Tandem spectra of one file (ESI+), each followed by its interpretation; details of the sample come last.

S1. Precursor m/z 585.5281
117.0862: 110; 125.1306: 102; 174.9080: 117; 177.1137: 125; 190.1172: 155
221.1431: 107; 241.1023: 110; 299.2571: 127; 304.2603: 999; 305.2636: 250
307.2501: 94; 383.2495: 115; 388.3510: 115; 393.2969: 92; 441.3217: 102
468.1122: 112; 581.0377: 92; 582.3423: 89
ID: Tentatively the lipid FA 18:1 amide (C18H35NO, [2M+Na]+). Another ion of the same compound would help confirm this. It comes off at 7.2 min.
Fragment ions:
125.1306 C9H17+
190.1172 C10H17NNaO+

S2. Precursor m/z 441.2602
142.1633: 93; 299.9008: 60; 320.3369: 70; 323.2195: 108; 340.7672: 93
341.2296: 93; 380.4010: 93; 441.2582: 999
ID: Tentative composition C22H42KO6+. Another ion of the same compound would help confirm this. It comes off at 7.4 min.

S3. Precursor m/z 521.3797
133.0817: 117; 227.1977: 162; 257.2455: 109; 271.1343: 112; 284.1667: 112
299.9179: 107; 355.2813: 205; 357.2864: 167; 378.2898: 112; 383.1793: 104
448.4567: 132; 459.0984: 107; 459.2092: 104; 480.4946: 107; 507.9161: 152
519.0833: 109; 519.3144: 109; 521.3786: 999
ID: The ion is C29H54NaO6+. Another ion of the same compound would help confirm this. Some main peaks are unassigned, so the spectrum may be mixed. It comes off at 9.5 min.

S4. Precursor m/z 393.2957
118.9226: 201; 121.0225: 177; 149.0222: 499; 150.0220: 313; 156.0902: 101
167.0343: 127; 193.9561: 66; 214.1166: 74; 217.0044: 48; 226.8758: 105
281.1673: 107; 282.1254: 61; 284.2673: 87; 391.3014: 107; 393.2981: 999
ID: The ion is C22H42NaO4+. Another ion of the same compound would help confirm this. It comes off at 8.4 min.

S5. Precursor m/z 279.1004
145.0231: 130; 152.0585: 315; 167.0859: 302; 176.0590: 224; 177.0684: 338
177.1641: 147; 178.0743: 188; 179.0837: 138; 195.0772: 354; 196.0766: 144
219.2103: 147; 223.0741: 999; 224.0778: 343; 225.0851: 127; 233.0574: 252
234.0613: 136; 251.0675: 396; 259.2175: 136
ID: Tentative composition C18H15O3+. It comes off at 5.7 min.
Fragment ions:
167.0859 C13H11+
177.0684 C14H9+
179.0837 C14H11+
195.0772 C14H11O+
223.0741 C15H11O2+
233.0574 C16H9O2+
251.0675 C16H11O3+

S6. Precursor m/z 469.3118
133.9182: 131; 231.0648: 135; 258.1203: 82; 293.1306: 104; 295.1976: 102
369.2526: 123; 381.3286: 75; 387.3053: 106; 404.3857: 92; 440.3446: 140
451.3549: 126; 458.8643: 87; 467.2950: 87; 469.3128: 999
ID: Tentative composition C24H46NaO7+. Another ion of the same compound would help confirm this. It comes off at 7.3 min.

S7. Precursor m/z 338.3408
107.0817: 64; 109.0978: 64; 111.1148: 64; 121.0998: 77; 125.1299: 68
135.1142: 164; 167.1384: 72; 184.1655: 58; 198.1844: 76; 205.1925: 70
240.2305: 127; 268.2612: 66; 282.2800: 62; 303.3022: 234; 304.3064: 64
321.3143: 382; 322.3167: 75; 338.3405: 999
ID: Tentatively the lipid FA 22:1 amide (C22H43NO, [M+H]+). It comes off at 8.4 min.
Fragment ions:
111.1148 C8H15+
121.0998 C9H13+
125.1299 C9H17+
135.1142 C10H15+
198.1844 C12H24NO+
240.2305 C15H30NO+
268.2612 C17H34NO+
282.2800 C18H36NO+
303.3022 C22H39+
321.3143 C22H41O+
338.3405 precursor

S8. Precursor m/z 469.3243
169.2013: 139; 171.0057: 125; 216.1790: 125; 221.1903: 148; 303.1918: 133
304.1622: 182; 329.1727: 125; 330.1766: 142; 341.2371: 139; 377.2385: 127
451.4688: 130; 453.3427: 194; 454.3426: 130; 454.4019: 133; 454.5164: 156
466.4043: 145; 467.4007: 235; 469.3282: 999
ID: Tentative composition C28H46NaO4+. Another ion of the same compound would help confirm this. Some main peaks are unassigned, so the spectrum may be mixed. It comes off at 9.4 min.

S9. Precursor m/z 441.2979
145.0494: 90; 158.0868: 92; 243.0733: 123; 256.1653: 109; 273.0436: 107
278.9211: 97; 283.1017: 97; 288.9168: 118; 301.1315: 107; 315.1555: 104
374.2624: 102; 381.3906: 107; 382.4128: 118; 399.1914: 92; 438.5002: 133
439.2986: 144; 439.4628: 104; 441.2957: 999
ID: Tentative composition C26H42NaO4+. Another ion of the same compound would help confirm this. It comes off at 8.7 min.

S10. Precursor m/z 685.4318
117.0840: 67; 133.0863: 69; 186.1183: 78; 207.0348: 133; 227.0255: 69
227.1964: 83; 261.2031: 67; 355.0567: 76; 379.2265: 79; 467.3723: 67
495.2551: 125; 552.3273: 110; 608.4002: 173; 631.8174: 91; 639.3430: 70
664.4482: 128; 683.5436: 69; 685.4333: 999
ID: Tentative composition C42H63NaO4P+. Another ion of the same compound would help confirm this. It comes off at 9.5 min.

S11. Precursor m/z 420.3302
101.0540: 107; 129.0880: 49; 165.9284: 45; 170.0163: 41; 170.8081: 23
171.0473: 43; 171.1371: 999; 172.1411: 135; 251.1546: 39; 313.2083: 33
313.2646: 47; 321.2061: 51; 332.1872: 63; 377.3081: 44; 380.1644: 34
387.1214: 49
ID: Tentative composition C22H46NO6+. It comes off at 7.4 min.
Possible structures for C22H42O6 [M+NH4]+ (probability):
0.30 Triethylene glycol bis(2-ethylhexanoate), CCCCC(CC)C(=O)OCCOCCOCCOC(=O)C(CC)CCCC
0.70 not listed
Fragment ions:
171.1371 C10H19O2+

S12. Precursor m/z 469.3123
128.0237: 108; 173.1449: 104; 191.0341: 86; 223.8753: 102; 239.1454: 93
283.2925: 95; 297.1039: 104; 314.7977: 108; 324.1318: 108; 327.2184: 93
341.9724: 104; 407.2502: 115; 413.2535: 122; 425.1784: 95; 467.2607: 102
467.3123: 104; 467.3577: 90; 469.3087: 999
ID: Tentative composition C24H46NaO7+. Another ion of the same compound would help confirm this. It comes off at 7.3 min.

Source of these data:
Organism listed for the study: Homo sapiens
Instrument: maXis
Preparation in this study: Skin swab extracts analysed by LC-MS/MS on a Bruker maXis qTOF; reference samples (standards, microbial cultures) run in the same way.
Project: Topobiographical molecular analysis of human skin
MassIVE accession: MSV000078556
